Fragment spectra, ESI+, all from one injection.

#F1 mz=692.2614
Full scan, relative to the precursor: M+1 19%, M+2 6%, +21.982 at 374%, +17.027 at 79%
above 50% of base peak: [138.0551 [C7H8NO2+] 204.0870 [C8H14NO5+] 512.1980 [C20H34NO14+] 366.1399 [C14H24NO10+] 168.0657 [C8H10NO3+]]
20-50%: [96.0450 [C5H6NO+] 186.0763 [C8H12NO4+]]
5-20%: [692.2616 [precursor] 126.0552 [C6H8NO2+] 84.0451 [C4H6NO+]]
Annotation?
[M+H]+ of C26H45NO20; a weak lead is alpha-Galp-(1->4)-[alpha-Fucp-(1->2)]-Galp-(1->4)-GlcpNAc, CC(=O)NC1C(O)OC(CO)C(OC2OC(CO)C(OC3OC(CO)C(O)C(O)C3O)C(O)C2OC2OC(C)C(O)C(O)C2O)C1O or something close to it. Likely class: Organooxygen compounds. RT 13.6 min.

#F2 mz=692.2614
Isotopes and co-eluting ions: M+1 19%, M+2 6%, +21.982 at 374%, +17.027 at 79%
above 50% of base peak: [138.0551 [C7H8NO2+] 204.0869 [C8H14NO5+] 512.1979 [C20H34NO14+] 366.1396 [C14H24NO10+] 168.0656 [C8H10NO3+]]
20-50%: [96.0450 [C5H6NO+] 186.0762 [C8H12NO4+]]
5-20%: [692.2603 [precursor] 126.0552 [C6H8NO2+] 84.0451 [C4H6NO+]]
Identity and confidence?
[M+H]+ of C26H45NO20; a weak lead is alpha-Galp-(1->4)-[alpha-Fucp-(1->2)]-Galp-(1->4)-GlcpNAc, CC(=O)NC1C(O)OC(CO)C(OC2OC(CO)C(OC3OC(CO)C(O)C(O)C3O)C(O)C2OC2OC(C)C(O)C(O)C2O)C1O or something close to it. Likely class: Organooxygen compounds. RT 13.6 min.

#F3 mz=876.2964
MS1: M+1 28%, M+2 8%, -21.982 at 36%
above 50% of base peak: [876.2969 [precursor]]
5-20%: [730.2350]
below 5%: [534.1824 388.1213 [C14H23NNaO10+] 696.2330 [C26H43NNaO19+] 550.1769 77.9335 107.8726 138.0555 [C7H8NO2+] 77.9847]
Which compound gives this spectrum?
C32H55NNaO25+; most likely C32H55NO25 as [M+Na]+. No structure assigned. Likely class: Organooxygen compounds. RT 14.5 min.
Candidates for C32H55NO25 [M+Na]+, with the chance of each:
  Glycan LNFP III, CC(=O)NC1C(OC2C(O)C(CO)OC(OC3C(CO)OC(O)C(O)C3O)C2O)OC(CO)C(OC2OC(CO)C(O)C(O)C2O)C1OC1OC(C)C(O)C(O)C1O 17%
  Glycan LNFP I, CC(=O)NC1C(OC2C(O)C(CO)OC(OC3C(CO)OC(O)C(O)C3O)C2O)OC(CO)C(O)C1OC1OC(CO)C(O)C(O)C1OC1OC(C)C(O)C(O)C1O 17%
  CC(=O)NC1C(OC2C(O)C(CO)OC(OC3C(CO)OC(OC4OC(C)C(O)C(O)C4O)C(O)C3O)C2O)OC(CO)C(O)C1OC1OC(CO)C(O)C(O)C1O 11%
  CC(=O)NC1C(OC2C(O)C(CO)OC(OC3C(CO)OC(O)C(O)C3O)C2O)OC(CO)C(OC2OC(C)C(O)C(O)C2O)C1OC1OC(CO)C(O)C(O)C1O 7%
  CC(=O)NC1C(OC2C(CO)OC(OC3C(CO)OC(O)C(O)C3O)C(O)C2O)OC(CO)C(OC2OC(CO)C(O)C(O)C2O)C1OC1OC(C)C(O)C(O)C1O 7%
  none of these 41%

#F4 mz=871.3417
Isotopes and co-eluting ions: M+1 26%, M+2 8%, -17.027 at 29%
above 50% of base peak: [138.0551 [C7H8NO2+] 204.0869 [C8H14NO5+] 512.1979 [C20H34NO14+] 366.1398 [C14H24NO10+] 96.0450 [C5H6NO+] 168.0656 [C8H10NO3+]]
5-20%: [186.0764 [C8H12NO4+] 84.0451 [C4H6NO+] 126.0554 [C6H8NO2+] 854.3126 [C32H56NO25+ (NH3 lost)]]
Identity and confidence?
Ion formula probably C32H59N2O25+. RT 14.5 min.
Candidates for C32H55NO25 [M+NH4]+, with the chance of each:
  Lacto-N-fucopentaose-2, CC(=O)NC1C(OC2C(O)C(CO)OC(OC(C(O)CO)C(O)C(O)C=O)C2O)OC(CO)C(OC2OC(C)C(O)C(O)C2O)C1OC1OC(CO)C(O)C(O)C1O 6%
  CC(=O)NC1C(OC2C(O)C(CO)OC(OC(C(O)CO)C(O)C(O)C=O)C2O)OC(CO)C(OC2OC(CO)C(O)C(O)C2OC2OC(C)C(O)C(O)C2O)C1O 5%
  CC(=O)NC1C(OC2C(CO)OC(OC3C(CO)OC(O)C(O)C3O)C(O)C2O)OC(CO)C(OC2OC(CO)C(O)C(O)C2O)C1OC1OC(C)C(O)C(O)C1O 4%
  CC(=O)NC1C(OC2C(O)C(CO)OC(OC3C(CO)OC(O)C(O)C3O)C2O)OC(CO)C(OC2OC(CO)C(O)C(O)C2OC2OC(C)C(O)C(O)C2O)C1O 4%
  none of these 81%

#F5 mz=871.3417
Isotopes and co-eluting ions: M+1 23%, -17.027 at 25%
above 50% of base peak: [204.0870 [C8H14NO5+] 138.0552 [C7H8NO2+] 512.1981 [C20H34NO14+] 366.1400 [C14H24NO10+] 168.0657 [C8H10NO3+]]
20-50%: [96.0450 [C5H6NO+]]
5-20%: [186.0762 [C8H12NO4+] 854.3141 [C32H56NO25+ (NH3 lost)] 126.0552 [C6H8NO2+] 84.0451 [C4H6NO+]]
What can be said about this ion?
Ion formula probably C32H59N2O25+. RT 14.5 min.
Candidates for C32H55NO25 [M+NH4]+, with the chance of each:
  Lacto-N-fucopentaose-2, CC(=O)NC1C(OC2C(O)C(CO)OC(OC(C(O)CO)C(O)C(O)C=O)C2O)OC(CO)C(OC2OC(C)C(O)C(O)C2O)C1OC1OC(CO)C(O)C(O)C1O 6%
  CC(=O)NC1C(OC2C(O)C(CO)OC(OC(C(O)CO)C(O)C(O)C=O)C2O)OC(CO)C(OC2OC(CO)C(O)C(O)C2OC2OC(C)C(O)C(O)C2O)C1O 5%
  CC(=O)NC1C(OC2C(CO)OC(OC3C(CO)OC(O)C(O)C3O)C(O)C2O)OC(CO)C(OC2OC(CO)C(O)C(O)C2O)C1OC1OC(C)C(O)C(O)C1O 4%
  CC(=O)NC1C(OC2C(O)C(CO)OC(OC3C(CO)OC(O)C(O)C3O)C2O)OC(CO)C(OC2OC(CO)C(O)C(O)C2OC2OC(C)C(O)C(O)C2O)C1O 4%
  none of these 81%

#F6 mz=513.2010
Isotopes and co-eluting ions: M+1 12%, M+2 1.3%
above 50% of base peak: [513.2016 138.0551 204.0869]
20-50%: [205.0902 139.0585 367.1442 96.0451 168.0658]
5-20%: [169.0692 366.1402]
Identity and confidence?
[M+H-H2O]+ of C20H35NO15; a weak lead is globo-H, CC(=O)NC1C(O)OC(CO)C(O)C1OC1OC(CO)C(O)C(O)C1OC1OC(C)C(O)C(O)C1O or something close to it. Likely class: Organooxygen compounds. What was isolated is the M+1 isotope of that ion. RT 14.6 min.

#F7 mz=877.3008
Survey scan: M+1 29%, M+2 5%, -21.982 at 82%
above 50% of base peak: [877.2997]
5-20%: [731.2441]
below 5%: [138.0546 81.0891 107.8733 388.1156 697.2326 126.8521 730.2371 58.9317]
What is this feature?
[M+Na]+ of C32H55NO25; a weak lead is CC(=O)NC1C(OC2C(CO)OC(O)C(O)C2O)OC(CO)C(O)C1OC1OC(CO)C(OC2OC(C)C(O)C(O)C2O)C(OC2OC(CO)C(O)C(O)C2O)C1O or something close to it. Likely class: Organooxygen compounds. What was isolated is the M+1 isotope of that ion. RT 14.6 min.

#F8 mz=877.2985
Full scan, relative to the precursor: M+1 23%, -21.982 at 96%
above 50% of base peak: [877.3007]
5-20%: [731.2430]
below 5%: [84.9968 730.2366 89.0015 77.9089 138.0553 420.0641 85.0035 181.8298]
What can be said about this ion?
[M+Na]+ of C32H55NO25; a weak lead is CC(=O)NC1C(OC2C(CO)OC(O)C(O)C2O)OC(CO)C(O)C1OC1OC(CO)C(OC2OC(C)C(O)C(O)C2O)C(OC2OC(CO)C(O)C(O)C2O)C1O or something close to it. Likely class: Organooxygen compounds. What was isolated is the M+1 isotope of that ion. RT 14.7 min.

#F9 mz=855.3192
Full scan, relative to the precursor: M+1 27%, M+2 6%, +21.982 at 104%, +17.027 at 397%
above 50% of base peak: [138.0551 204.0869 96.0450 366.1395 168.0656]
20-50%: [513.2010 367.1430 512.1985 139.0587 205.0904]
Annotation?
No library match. Formula: undetermined. Fragments with one fitting formula: 96.0450 C5H6NO+. RT 14.7 min.

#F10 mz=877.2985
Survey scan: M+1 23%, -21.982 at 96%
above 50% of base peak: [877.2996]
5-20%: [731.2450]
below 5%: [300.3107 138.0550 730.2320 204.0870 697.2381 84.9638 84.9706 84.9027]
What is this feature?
[M+Na]+ of C32H55NO25; a weak lead is CC(=O)NC1C(OC2C(CO)OC(O)C(O)C2O)OC(CO)C(O)C1OC1OC(CO)C(OC2OC(C)C(O)C(O)C2O)C(OC2OC(CO)C(O)C(O)C2O)C1O or something close to it. Likely class: Organooxygen compounds. What was isolated is the M+1 isotope of that ion. RT 14.7 min.

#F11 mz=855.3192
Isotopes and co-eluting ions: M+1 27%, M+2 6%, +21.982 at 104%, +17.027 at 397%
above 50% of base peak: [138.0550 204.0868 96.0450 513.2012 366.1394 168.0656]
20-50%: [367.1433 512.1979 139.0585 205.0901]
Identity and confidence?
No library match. Formula: undetermined. Fragments with one fitting formula: 96.0450 C5H6NO+. RT 14.7 min.

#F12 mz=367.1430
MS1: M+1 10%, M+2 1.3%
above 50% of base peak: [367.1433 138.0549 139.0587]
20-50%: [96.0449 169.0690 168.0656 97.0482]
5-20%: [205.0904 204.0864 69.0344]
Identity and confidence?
[M+H-H2O]+ of C14H25NO11; a weak lead is Gal.beta.1-4GlcNAc, CC(=O)NC1C(O)OC(CO)C(OC2OC(CO)C(O)C(O)C2O)C1O or something close to it. Likely class: Organooxygen compounds. What was isolated is the M+1 isotope of that ion. RT 14.7 min.

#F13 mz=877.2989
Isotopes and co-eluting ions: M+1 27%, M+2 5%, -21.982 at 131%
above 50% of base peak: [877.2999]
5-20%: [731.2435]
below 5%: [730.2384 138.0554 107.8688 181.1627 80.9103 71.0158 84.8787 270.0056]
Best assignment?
[M+Na]+ of C32H55NO25; a weak lead is CC(=O)NC1C(OC2C(CO)OC(O)C(O)C2O)OC(CO)C(O)C1OC1OC(CO)C(OC2OC(C)C(O)C(O)C2O)C(OC2OC(CO)C(O)C(O)C2O)C1O or something close to it. Likely class: Organooxygen compounds. What was isolated is the M+1 isotope of that ion. RT 14.7 min.

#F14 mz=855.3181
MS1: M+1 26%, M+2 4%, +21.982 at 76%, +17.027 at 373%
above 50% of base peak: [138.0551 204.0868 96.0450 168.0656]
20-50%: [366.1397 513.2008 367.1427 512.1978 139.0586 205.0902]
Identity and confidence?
[M+H]+ of C32H55NO25; a weak lead is CC(=O)NC1C(OC2C(O)C(CO)OC(OC3C(CO)OC(OC4OC(C)C(O)C(O)C4O)C(O)C3O)C2O)OC(CO)C(O)C1OC1OC(CO)C(O)C(O)C1O or something close to it. Likely class: Organooxygen compounds. What was isolated is the M+1 isotope of that ion. RT 14.7 min.

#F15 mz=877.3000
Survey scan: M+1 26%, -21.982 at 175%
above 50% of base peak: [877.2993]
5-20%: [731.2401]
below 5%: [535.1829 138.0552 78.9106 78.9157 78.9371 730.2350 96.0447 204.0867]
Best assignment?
[M+Na]+ of C32H55NO25; a weak lead is CC(=O)NC1C(OC2C(CO)OC(O)C(O)C2O)OC(CO)C(O)C1OC1OC(CO)C(OC2OC(C)C(O)C(O)C2O)C(OC2OC(CO)C(O)C(O)C2O)C1O or something close to it. Likely class: Organooxygen compounds. What was isolated is the M+1 isotope of that ion. RT 14.8 min.

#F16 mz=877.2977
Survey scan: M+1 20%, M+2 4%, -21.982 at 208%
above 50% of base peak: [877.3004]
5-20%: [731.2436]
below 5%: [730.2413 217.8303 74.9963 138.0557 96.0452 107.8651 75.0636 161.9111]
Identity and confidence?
[M+Na]+ of C32H55NO25; a weak lead is CC(=O)NC1C(OC2C(CO)OC(O)C(O)C2O)OC(CO)C(O)C1OC1OC(CO)C(OC2OC(C)C(O)C(O)C2O)C(OC2OC(CO)C(O)C(O)C2O)C1O or something close to it. Likely class: Organooxygen compounds. What was isolated is the M+1 isotope of that ion. RT 14.8 min.

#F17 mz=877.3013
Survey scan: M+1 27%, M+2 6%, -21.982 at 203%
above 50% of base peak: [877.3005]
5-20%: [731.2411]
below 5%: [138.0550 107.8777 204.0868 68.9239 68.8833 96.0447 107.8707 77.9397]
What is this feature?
[M+Na]+ of C32H55NO25; a weak lead is CC(=O)NC1C(OC2C(CO)OC(O)C(O)C2O)OC(CO)C(O)C1OC1OC(CO)C(OC2OC(C)C(O)C(O)C2O)C(OC2OC(CO)C(O)C(O)C2O)C1O or something close to it. Likely class: Organooxygen compounds. What was isolated is the M+1 isotope of that ion. RT 14.9 min.

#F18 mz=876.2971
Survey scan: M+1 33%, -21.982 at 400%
above 50% of base peak: [876.2972 [precursor]]
5-20%: [730.2375 [C26H45NNaO21+]]
below 5%: [534.1823 388.1176 300.3100 696.2319 [C26H43NNaO19+] 138.0554 [C7H8NO2+] 365.1087 [C14H21O11+] 154.1641 77.9307]
Best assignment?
C32H55NNaO25+; most likely C32H55NO25 as [M+Na]+. No structure assigned. Likely class: Organooxygen compounds. RT 14.9 min.
Candidates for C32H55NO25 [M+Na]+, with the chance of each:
  Glycan LNFP III, CC(=O)NC1C(OC2C(O)C(CO)OC(OC3C(CO)OC(O)C(O)C3O)C2O)OC(CO)C(OC2OC(CO)C(O)C(O)C2O)C1OC1OC(C)C(O)C(O)C1O 17%
  Glycan LNFP I, CC(=O)NC1C(OC2C(O)C(CO)OC(OC3C(CO)OC(O)C(O)C3O)C2O)OC(CO)C(O)C1OC1OC(CO)C(O)C(O)C1OC1OC(C)C(O)C(O)C1O 17%
  CC(=O)NC1C(OC2C(O)C(CO)OC(OC3C(CO)OC(OC4OC(C)C(O)C(O)C4O)C(O)C3O)C2O)OC(CO)C(O)C1OC1OC(CO)C(O)C(O)C1O 11%
  CC(=O)NC1C(OC2C(O)C(CO)OC(OC3C(CO)OC(O)C(O)C3O)C2O)OC(CO)C(OC2OC(C)C(O)C(O)C2O)C1OC1OC(CO)C(O)C(O)C1O 7%
  CC(=O)NC1C(OC2C(CO)OC(OC3C(CO)OC(O)C(O)C3O)C(O)C2O)OC(CO)C(OC2OC(CO)C(O)C(O)C2O)C1OC1OC(C)C(O)C(O)C1O 7%
  none of these 41%

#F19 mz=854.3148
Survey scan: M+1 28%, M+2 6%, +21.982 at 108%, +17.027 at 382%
above 50% of base peak: [138.0551 [C7H8NO2+] 366.1397 [C14H24NO10+] 204.0869 [C8H14NO5+] 168.0657 [C8H10NO3+] 512.1978 [C20H34NO14+]]
20-50%: [96.0450 [C5H6NO+]]
5-20%: [186.0762 [C8H12NO4+] 126.0552 [C6H8NO2+] 84.0451 [C4H6NO+] 854.3145 [precursor]]
What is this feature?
C32H56NO25+; most likely C32H55NO25 as [M+H]+. No structure assigned. Likely class: Organooxygen compounds. RT 15.1 min.
Candidates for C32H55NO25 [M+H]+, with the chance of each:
  CC(=O)NC1C(OC2C(O)C(CO)OC(OC3C(CO)OC(O)C(O)C3O)C2O)OC(CO)C(OC2OC(C)C(O)C(O)C2O)C1OC1OC(CO)C(O)C(O)C1O 5%
  Glycan LNFP III, CC(=O)NC1C(OC2C(O)C(CO)OC(OC3C(CO)OC(O)C(O)C3O)C2O)OC(CO)C(OC2OC(CO)C(O)C(O)C2O)C1OC1OC(C)C(O)C(O)C1O 5%
  CC(=O)NC1C(OC2C(CO)OC(OC3C(CO)OC(O)C(O)C3O)C(O)C2O)OC(CO)C(OC2OC(CO)C(O)C(O)C2O)C1OC1OC(C)C(O)C(O)C1O 4%
  Lacto-N-fucopentaose-2, CC(=O)NC1C(OC2C(O)C(CO)OC(OC(C(O)CO)C(O)C(O)C=O)C2O)OC(CO)C(OC2OC(C)C(O)C(O)C2O)C1OC1OC(CO)C(O)C(O)C1O 4%
  none of these 82%

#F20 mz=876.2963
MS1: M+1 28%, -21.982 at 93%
above 50% of base peak: [876.2964 [precursor]]
5-20%: [730.2386 [C26H45NNaO21+]]
below 5%: [534.1804 696.2282 300.3741 388.1171 58.9310 81.0972 93.0918]
Which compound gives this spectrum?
C32H55NNaO25+; most likely C32H55NO25 as [M+Na]+. No structure assigned. Likely class: Organooxygen compounds. RT 15.1 min.
Candidates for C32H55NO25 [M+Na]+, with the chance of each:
  Glycan LNFP III, CC(=O)NC1C(OC2C(O)C(CO)OC(OC3C(CO)OC(O)C(O)C3O)C2O)OC(CO)C(OC2OC(CO)C(O)C(O)C2O)C1OC1OC(C)C(O)C(O)C1O 17%
  Glycan LNFP I, CC(=O)NC1C(OC2C(O)C(CO)OC(OC3C(CO)OC(O)C(O)C3O)C2O)OC(CO)C(O)C1OC1OC(CO)C(O)C(O)C1OC1OC(C)C(O)C(O)C1O 17%
  CC(=O)NC1C(OC2C(O)C(CO)OC(OC3C(CO)OC(OC4OC(C)C(O)C(O)C4O)C(O)C3O)C2O)OC(CO)C(O)C1OC1OC(CO)C(O)C(O)C1O 11%
  CC(=O)NC1C(OC2C(O)C(CO)OC(OC3C(CO)OC(O)C(O)C3O)C2O)OC(CO)C(OC2OC(C)C(O)C(O)C2O)C1OC1OC(CO)C(O)C(O)C1O 7%
  CC(=O)NC1C(OC2C(CO)OC(OC3C(CO)OC(O)C(O)C3O)C(O)C2O)OC(CO)C(OC2OC(CO)C(O)C(O)C2O)C1OC1OC(C)C(O)C(O)C1O 7%
  none of these 41%

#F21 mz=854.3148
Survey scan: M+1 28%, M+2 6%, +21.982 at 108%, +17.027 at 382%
above 50% of base peak: [138.0551 [C7H8NO2+] 204.0869 [C8H14NO5+] 366.1396 [C14H24NO10+] 168.0657 [C8H10NO3+] 512.1980 [C20H34NO14+]]
20-50%: [96.0450 [C5H6NO+] 186.0764 [C8H12NO4+]]
5-20%: [126.0552 [C6H8NO2+] 84.0451 [C4H6NO+] 69.0343 [C4H5O+]]
Which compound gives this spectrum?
C32H56NO25+; most likely C32H55NO25 as [M+H]+. No structure assigned. Likely class: Organooxygen compounds. RT 15.1 min.
Candidates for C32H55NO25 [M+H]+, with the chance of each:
  CC(=O)NC1C(OC2C(O)C(CO)OC(OC3C(CO)OC(O)C(O)C3O)C2O)OC(CO)C(OC2OC(C)C(O)C(O)C2O)C1OC1OC(CO)C(O)C(O)C1O 5%
  Glycan LNFP III, CC(=O)NC1C(OC2C(O)C(CO)OC(OC3C(CO)OC(O)C(O)C3O)C2O)OC(CO)C(OC2OC(CO)C(O)C(O)C2O)C1OC1OC(C)C(O)C(O)C1O 5%
  CC(=O)NC1C(OC2C(CO)OC(OC3C(CO)OC(O)C(O)C3O)C(O)C2O)OC(CO)C(OC2OC(CO)C(O)C(O)C2O)C1OC1OC(C)C(O)C(O)C1O 4%
  Lacto-N-fucopentaose-2, CC(=O)NC1C(OC2C(O)C(CO)OC(OC(C(O)CO)C(O)C(O)C=O)C2O)OC(CO)C(OC2OC(C)C(O)C(O)C2O)C1OC1OC(CO)C(O)C(O)C1O 4%
  none of these 82%

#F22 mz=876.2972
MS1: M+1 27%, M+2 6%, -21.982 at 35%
above 50% of base peak: [876.2968 [precursor]]
5-20%: [730.2393 [C26H45NNaO21+]]
below 5%: [107.8776 534.1780 71.9893 75.0868 388.1229 696.2393 [C21H46NO24+] 81.9063 71.9984]
Which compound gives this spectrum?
Likely Glycan LNFP I, CC(=O)NC1C(OC2C(O)C(CO)OC(OC3C(CO)OC(O)C(O)C3O)C2O)OC(CO)C(O)C1OC1OC(CO)C(O)C(O)C1OC1OC(C)C(O)C(O)C1O or a close isomer (C32H55NO25, [M+Na]+). Likely class: Organooxygen compounds. RT 15.2 min.
Candidates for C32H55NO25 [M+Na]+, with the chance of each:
  Glycan LNFP III, CC(=O)NC1C(OC2C(O)C(CO)OC(OC3C(CO)OC(O)C(O)C3O)C2O)OC(CO)C(OC2OC(CO)C(O)C(O)C2O)C1OC1OC(C)C(O)C(O)C1O 20%
  Glycan LNFP I, CC(=O)NC1C(OC2C(O)C(CO)OC(OC3C(CO)OC(O)C(O)C3O)C2O)OC(CO)C(O)C1OC1OC(CO)C(O)C(O)C1OC1OC(C)C(O)C(O)C1O 16%
  Lnfp iii, CC(=O)NC1C(OC2C(O)C(CO)OC(OC(C(O)CO)C(O)C(O)C=O)C2O)OC(CO)C(OC2OC(CO)C(O)C(O)C2O)C1OC1OC(C)C(O)C(O)C1O 3%
  none of these 61%

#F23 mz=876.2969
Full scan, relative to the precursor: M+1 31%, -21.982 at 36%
above 50% of base peak: [876.2964 [precursor]]
5-20%: [730.2390 [C26H45NNaO21+]]
below 5%: [534.1791 [C20H33NNaO14+] 696.2291 58.9347 388.1101 132.0371 363.0212 [C12H11O13+] 86.0195 337.4124]
Identity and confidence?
C32H55NNaO25+; most likely C32H55NO25 as [M+Na]+. No structure assigned. Likely class: Organooxygen compounds. RT 15.3 min.
Candidates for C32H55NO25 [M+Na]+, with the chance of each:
  Glycan LNFP III, CC(=O)NC1C(OC2C(O)C(CO)OC(OC3C(CO)OC(O)C(O)C3O)C2O)OC(CO)C(OC2OC(CO)C(O)C(O)C2O)C1OC1OC(C)C(O)C(O)C1O 17%
  Glycan LNFP I, CC(=O)NC1C(OC2C(O)C(CO)OC(OC3C(CO)OC(O)C(O)C3O)C2O)OC(CO)C(O)C1OC1OC(CO)C(O)C(O)C1OC1OC(C)C(O)C(O)C1O 17%
  CC(=O)NC1C(OC2C(O)C(CO)OC(OC3C(CO)OC(OC4OC(C)C(O)C(O)C4O)C(O)C3O)C2O)OC(CO)C(O)C1OC1OC(CO)C(O)C(O)C1O 11%
  CC(=O)NC1C(OC2C(O)C(CO)OC(OC3C(CO)OC(O)C(O)C3O)C2O)OC(CO)C(OC2OC(C)C(O)C(O)C2O)C1OC1OC(CO)C(O)C(O)C1O 7%
  CC(=O)NC1C(OC2C(CO)OC(OC3C(CO)OC(O)C(O)C3O)C(O)C2O)OC(CO)C(OC2OC(CO)C(O)C(O)C2O)C1OC1OC(C)C(O)C(O)C1O 7%
  none of these 41%

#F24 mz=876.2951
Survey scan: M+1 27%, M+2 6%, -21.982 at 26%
above 50% of base peak: [876.2961 [precursor]]
5-20%: [730.2360]
below 5%: [81.0148 81.0598 792.2557 81.0923 142.0931 80.9807 548.1328 [C14H30NO21+] 534.1835 [C22H32NO14+]]
Annotation?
C32H55NNaO25+; most likely C32H55NO25 as [M+Na]+. No structure assigned. RT 15.3 min.
Candidates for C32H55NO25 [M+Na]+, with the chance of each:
  CC(=O)NC1C(OC2C(CO)OC(O)C(O)C2O)OC(CO)C(O)C1OC1OC(CO)C(OC2OC(C)C(O)C(O)C2O)C(OC2OC(CO)C(O)C(O)C2O)C1O 10%
  CC(=O)NC1C(OC2C(O)C(CO)OC(OC3C(CO)OC(O)C(O)C3OC3OC(CO)C(O)C(O)C3O)C2O)OC(CO)C(OC2OC(C)C(O)C(O)C2O)C1O 6%
  Lnfp iii, CC(=O)NC1C(OC2C(O)C(CO)OC(OC(C(O)CO)C(O)C(O)C=O)C2O)OC(CO)C(OC2OC(CO)C(O)C(O)C2O)C1OC1OC(C)C(O)C(O)C1O 6%
  none of these 78%

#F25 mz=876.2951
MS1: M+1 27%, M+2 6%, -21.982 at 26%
above 50% of base peak: [876.2964 [precursor]]
5-20%: [730.2369 [C26H45NNaO21+]]
below 5%: [300.3066 152.9004 68.9243 93.9479 534.1805 131.0852 [C10H11+] 541.3853 74.9279]
What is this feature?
Ion formula probably C32H55NNaO25+. RT 15.3 min.
Candidates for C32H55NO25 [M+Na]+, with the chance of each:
  CC(=O)NC1C(OC2C(CO)OC(O)C(O)C2O)OC(CO)C(O)C1OC1OC(CO)C(OC2OC(C)C(O)C(O)C2O)C(OC2OC(CO)C(O)C(O)C2O)C1O 13%
  Lnfp iii, CC(=O)NC1C(OC2C(O)C(CO)OC(OC(C(O)CO)C(O)C(O)C=O)C2O)OC(CO)C(OC2OC(CO)C(O)C(O)C2O)C1OC1OC(C)C(O)C(O)C1O 5%
  CC(=O)NC1C(OC2C(O)C(CO)OC(OC3C(CO)OC(O)C(O)C3O)C2O)OC(CO)C(OC2OC(C)C(O)C(OC3OC(CO)C(O)C(O)C3O)C2O)C1O 4%
  CC(=O)NC1C(OC2C(O)C(CO)OC(OC3C(CO)OC(O)C(O)C3O)C2O)OC(CO)C(O)C1OC1OC(C)C(OC2OC(CO)C(O)C(O)C2O)C(O)C1O 3%
  none of these 75%

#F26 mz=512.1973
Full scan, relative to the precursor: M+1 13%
above 50% of base peak: [512.1981 [precursor] 204.0869 [C8H14NO5+] 138.0551 [C7H8NO2+]]
20-50%: [96.0451 [C5H6NO+] 168.0658 [C8H10NO3+] 366.1393 [C14H24NO10+] 186.0763 [C8H12NO4+]]
5-20%: [126.0553 [C6H8NO2+] 75.0449 [C3H7O2+] 144.0657 [C6H10NO3+]]
Which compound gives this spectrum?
[M+H-H2O]+ of C20H35NO15; a weak lead is globo-H, CC(=O)NC1C(O)OC(CO)C(O)C1OC1OC(CO)C(O)C(O)C1OC1OC(C)C(O)C(O)C1O or something close to it. Likely class: Organooxygen compounds. RT 15.4 min.
Candidates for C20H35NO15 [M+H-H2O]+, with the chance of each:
  globo-H, CC(=O)NC1C(O)OC(CO)C(O)C1OC1OC(CO)C(O)C(O)C1OC1OC(C)C(O)C(O)C1O 22%
  Glycan Le-X Trisaccharide, CC(=O)NC1C(O)OC(CO)C(OC2OC(CO)C(O)C(O)C2O)C1OC1OC(C)C(O)C(O)C1O 8%
  Glycan Le-A Trisaccharide, CC(=O)NC1C(O)OC(CO)C(OC2OC(C)C(O)C(O)C2O)C1OC1OC(CO)C(O)C(O)C1O 6%
  none of these 64%

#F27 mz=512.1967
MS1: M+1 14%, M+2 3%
above 50% of base peak: [512.1982 [precursor] 204.0870 [C8H14NO5+] 138.0551 [C7H8NO2+]]
20-50%: [168.0658 [C8H10NO3+] 366.1399 [C14H24NO10+] 96.0451 [C5H6NO+] 186.0759 [C8H12NO4+]]
5-20%: [126.0553 [C6H8NO2+] 75.0449 [C3H7O2+] 144.0660 [C6H10NO3+]]
Best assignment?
[M+H-H2O]+ of C20H35NO15; a weak lead is globo-H, CC(=O)NC1C(O)OC(CO)C(O)C1OC1OC(CO)C(O)C(O)C1OC1OC(C)C(O)C(O)C1O or something close to it. Likely class: Organooxygen compounds. RT 15.4 min.
Candidates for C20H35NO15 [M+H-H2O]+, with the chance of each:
  globo-H, CC(=O)NC1C(O)OC(CO)C(O)C1OC1OC(CO)C(O)C(O)C1OC1OC(C)C(O)C(O)C1O 22%
  Glycan Le-X Trisaccharide, CC(=O)NC1C(O)OC(CO)C(OC2OC(CO)C(O)C(O)C2O)C1OC1OC(C)C(O)C(O)C1O 8%
  Glycan Le-A Trisaccharide, CC(=O)NC1C(O)OC(CO)C(OC2OC(C)C(O)C(O)C2O)C1OC1OC(CO)C(O)C(O)C1O 6%
  none of these 64%

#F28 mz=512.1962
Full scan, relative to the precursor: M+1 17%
above 50% of base peak: [512.1984 [precursor] 204.0869 [C8H14NO5+] 138.0553 [C7H8NO2+]]
20-50%: [168.0657 [C8H10NO3+] 366.1392 [C14H24NO10+] 96.0450 [C5H6NO+] 186.0768 [C8H12NO4+]]
5-20%: [126.0551 [C6H8NO2+] 84.0451 [C4H6NO+] 75.0448 [C3H7O2+]]
What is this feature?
[M+H-H2O]+ of C20H35NO15; a weak lead is globo-H, CC(=O)NC1C(O)OC(CO)C(O)C1OC1OC(CO)C(O)C(O)C1OC1OC(C)C(O)C(O)C1O or something close to it. Likely class: Organooxygen compounds. RT 15.7 min.
Candidates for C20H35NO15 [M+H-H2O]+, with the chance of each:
  globo-H, CC(=O)NC1C(O)OC(CO)C(O)C1OC1OC(CO)C(O)C(O)C1OC1OC(C)C(O)C(O)C1O 22%
  Glycan Le-X Trisaccharide, CC(=O)NC1C(O)OC(CO)C(OC2OC(CO)C(O)C(O)C2O)C1OC1OC(C)C(O)C(O)C1O 8%
  Glycan Le-A Trisaccharide, CC(=O)NC1C(O)OC(CO)C(OC2OC(C)C(O)C(O)C2O)C1OC1OC(CO)C(O)C(O)C1O 6%
  none of these 64%

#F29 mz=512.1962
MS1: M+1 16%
above 50% of base peak: [512.1979 [precursor] 204.0869 [C8H14NO5+] 138.0551 [C7H8NO2+]]
20-50%: [168.0657 [C8H10NO3+] 366.1389 [C14H24NO10+] 96.0450 [C5H6NO+] 186.0765 [C8H12NO4+]]
5-20%: [144.0659 [C6H10NO3+] 126.0552 [C6H8NO2+] 75.0449 [C3H7O2+]]
What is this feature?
[M+H-H2O]+ of C20H35NO15; a weak lead is globo-H, CC(=O)NC1C(O)OC(CO)C(O)C1OC1OC(CO)C(O)C(O)C1OC1OC(C)C(O)C(O)C1O or something close to it. Likely class: Organooxygen compounds. RT 15.7 min.
Candidates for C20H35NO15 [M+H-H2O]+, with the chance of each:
  globo-H, CC(=O)NC1C(O)OC(CO)C(O)C1OC1OC(CO)C(O)C(O)C1OC1OC(C)C(O)C(O)C1O 22%
  Glycan Le-X Trisaccharide, CC(=O)NC1C(O)OC(CO)C(OC2OC(CO)C(O)C(O)C2O)C1OC1OC(C)C(O)C(O)C1O 8%
  Glycan Le-A Trisaccharide, CC(=O)NC1C(O)OC(CO)C(OC2OC(C)C(O)C(O)C2O)C1OC1OC(CO)C(O)C(O)C1O 6%
  none of these 64%

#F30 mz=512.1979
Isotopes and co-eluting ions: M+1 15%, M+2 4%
above 50% of base peak: [512.1983 [precursor] 204.0871 [C8H14NO5+] 138.0551 [C7H8NO2+]]
20-50%: [366.1403 [C14H24NO10+] 168.0659 [C8H10NO3+] 96.0451 [C5H6NO+] 186.0763 [C8H12NO4+]]
5-20%: [126.0555 [C6H8NO2+] 144.0658 [C6H10NO3+] 75.0448 [C3H7O2+]]
Annotation?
[M+H-H2O]+ of C20H35NO15; a weak lead is globo-H, CC(=O)NC1C(O)OC(CO)C(O)C1OC1OC(CO)C(O)C(O)C1OC1OC(C)C(O)C(O)C1O or something close to it. Likely class: Organooxygen compounds. RT 15.8 min.
Candidates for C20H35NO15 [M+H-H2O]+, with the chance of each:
  globo-H, CC(=O)NC1C(O)OC(CO)C(O)C1OC1OC(CO)C(O)C(O)C1OC1OC(C)C(O)C(O)C1O 22%
  Glycan Le-X Trisaccharide, CC(=O)NC1C(O)OC(CO)C(OC2OC(CO)C(O)C(O)C2O)C1OC1OC(C)C(O)C(O)C1O 8%
  Glycan Le-A Trisaccharide, CC(=O)NC1C(O)OC(CO)C(OC2OC(C)C(O)C(O)C2O)C1OC1OC(CO)C(O)C(O)C1O 6%
  none of these 64%

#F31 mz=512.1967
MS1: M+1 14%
above 50% of base peak: [512.1979 [precursor] 204.0869 [C8H14NO5+] 138.0551 [C7H8NO2+]]
20-50%: [168.0657 [C8H10NO3+] 366.1396 [C14H24NO10+] 96.0450 [C5H6NO+] 186.0762 [C8H12NO4+]]
5-20%: [126.0551 [C6H8NO2+] 75.0449 [C3H7O2+] 144.0657 [C6H10NO3+]]
Identity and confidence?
[M+H-H2O]+ of C20H35NO15; a weak lead is globo-H, CC(=O)NC1C(O)OC(CO)C(O)C1OC1OC(CO)C(O)C(O)C1OC1OC(C)C(O)C(O)C1O or something close to it. Likely class: Organooxygen compounds. RT 15.9 min.
Candidates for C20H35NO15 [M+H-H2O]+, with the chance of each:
  globo-H, CC(=O)NC1C(O)OC(CO)C(O)C1OC1OC(CO)C(O)C(O)C1OC1OC(C)C(O)C(O)C1O 22%
  Glycan Le-X Trisaccharide, CC(=O)NC1C(O)OC(CO)C(OC2OC(CO)C(O)C(O)C2O)C1OC1OC(C)C(O)C(O)C1O 8%
  Glycan Le-A Trisaccharide, CC(=O)NC1C(O)OC(CO)C(OC2OC(C)C(O)C(O)C2O)C1OC1OC(CO)C(O)C(O)C1O 6%
  none of these 64%

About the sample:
Source: Homo sapiens
Mass spectrometer: Thermo Q Exactive HF hybrid Orbitrap
Preparation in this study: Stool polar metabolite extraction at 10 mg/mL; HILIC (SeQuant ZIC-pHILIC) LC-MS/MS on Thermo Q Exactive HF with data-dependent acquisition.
Time: infancy
Material: feces
Clinical group: peanut allergic
Sample metadata: chromatography: HILIC; SeQuant ZIC-pHILIC (150 x 2.1 mm,5um); allergic infant: Allergic infant
Project: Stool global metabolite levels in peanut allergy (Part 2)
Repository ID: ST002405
